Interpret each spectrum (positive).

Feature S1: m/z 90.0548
#1 44.0494, 100 [C2H6N+ loss of CH2O2]
#2 72.0807, 6
#3 90.0547, 6 [C3H8NO2+ precursor]
Annotation?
The ion is C3H8NO2+. Possibly formed in the source. Estimated probability 1.00. Observed at 3.7 min. CE 50.

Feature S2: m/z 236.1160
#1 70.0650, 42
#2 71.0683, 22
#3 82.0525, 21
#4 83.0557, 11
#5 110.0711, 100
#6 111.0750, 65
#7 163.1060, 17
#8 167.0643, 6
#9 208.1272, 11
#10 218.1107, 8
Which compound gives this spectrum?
Small ions: 110.0711 C5H8N3+, 70.0650 C4H8N+. Commonly read as 110.0711 (histidine immonium), 70.0650 (proline immonium), though other structures fit. The spectrum may be mixed. Observed at 3.7 min. CE 50.

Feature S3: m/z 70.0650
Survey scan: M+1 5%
#1 41.0385, 1 [C3H5+ loss of CH3N]
#2 43.0541, 1 [C3H7+ loss of HCN]
#3 68.0494, 1
#4 70.0650, 100 [C4H8N+ precursor]
What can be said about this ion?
The ion is C4H8N+. Possibly formed in the source. Estimated probability 0.99. Observed at 3.7 min. CE 50.

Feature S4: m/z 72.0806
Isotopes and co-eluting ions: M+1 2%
#1 53.0386, 2
#2 55.0541, 100 [C4H7+ loss of NH3]
#3 56.0493, 1
#4 57.0572, 15
#5 72.0807, 82 [C4H10N+ precursor]
Which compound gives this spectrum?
The ion is C4H10N+. Estimated probability 1.00. Observed at 3.7 min. CE 50.

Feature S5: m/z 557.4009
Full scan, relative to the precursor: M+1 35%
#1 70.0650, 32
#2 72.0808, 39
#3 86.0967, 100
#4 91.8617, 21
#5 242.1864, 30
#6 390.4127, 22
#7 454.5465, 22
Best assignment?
Small ions: 86.0967 C5H12N+, 72.0808 C4H10N+, 70.0650 C4H8N+. Commonly read as 86.0967 (leucine or isoleucine immonium), 70.0650 (proline immonium), though other structures fit. Observed at 3.7 min. CE 50.

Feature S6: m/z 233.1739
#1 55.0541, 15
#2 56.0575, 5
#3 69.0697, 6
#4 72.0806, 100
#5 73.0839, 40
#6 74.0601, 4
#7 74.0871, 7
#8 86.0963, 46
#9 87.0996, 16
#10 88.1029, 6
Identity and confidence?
Small ions: 86.0963 C5H12N+, 72.0806 C4H10N+, 69.0697 C5H9+, 55.0541 C4H7+. Commonly read as 86.0963 (leucine or isoleucine immonium), though other structures fit. The spectrum may be mixed. Observed at 3.7 min. CE 50.

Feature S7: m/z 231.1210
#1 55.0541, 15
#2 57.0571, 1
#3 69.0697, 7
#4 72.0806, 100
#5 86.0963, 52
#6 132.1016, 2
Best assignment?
Small ions: 86.0963 C5H12N+, 72.0806 C4H10N+, 69.0697 C5H9+, 55.0541 C4H7+. Commonly read as 86.0963 (leucine or isoleucine immonium), though other structures fit. The spectrum may be mixed. Observed at 3.7 min. CE 50.

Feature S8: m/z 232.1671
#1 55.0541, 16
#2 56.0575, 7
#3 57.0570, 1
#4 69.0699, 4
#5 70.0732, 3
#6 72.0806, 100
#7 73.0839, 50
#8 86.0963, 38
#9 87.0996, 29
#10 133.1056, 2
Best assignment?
Small ions: 86.0963 C5H12N+, 72.0806 C4H10N+, 55.0541 C4H7+. Commonly read as 86.0963 (leucine or isoleucine immonium), though other structures fit. The spectrum may be mixed. Observed at 3.7 min. CE 50.

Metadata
Source: Escherichia coli
Mass spectrometer: Thermo Orbitrap Exploris 240
Dose: 4x MIC
Strain: clinical isolate
Material: culture supernatant
Time: 2 h
Project: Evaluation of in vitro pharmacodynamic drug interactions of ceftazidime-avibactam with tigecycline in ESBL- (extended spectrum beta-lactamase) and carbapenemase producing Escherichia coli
